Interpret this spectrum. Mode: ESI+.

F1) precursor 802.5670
intense [above 30% of base peak]: 86.0965 [C5H12N+], 146.9818 [C2H5NaO4P+], 184.0733, 743.4988 [C42H73NaO7P+ (C3H9N lost)], 802.5717 [C45H82NNaO7P+ precursor]
moderate [10-30%]: 85.1013 [C6H13+], 619.4856
faint [below 10%]: 83.0859, 111.1089, 185.0764, 427.0878, 597.5175, 781.0647
Result: Ion formula probably C45H82NNaO7P+. This scan alone may not settle the call. Estimated probability 0.77. It comes off at 7.5 min.

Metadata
Source: Tunicata
Instrument: 6545 Q-TOF LC/MS
Preparation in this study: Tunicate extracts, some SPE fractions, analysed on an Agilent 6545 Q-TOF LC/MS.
Method: Agilent 6545 Q-TOF LC/MS
Material: tunicate
Data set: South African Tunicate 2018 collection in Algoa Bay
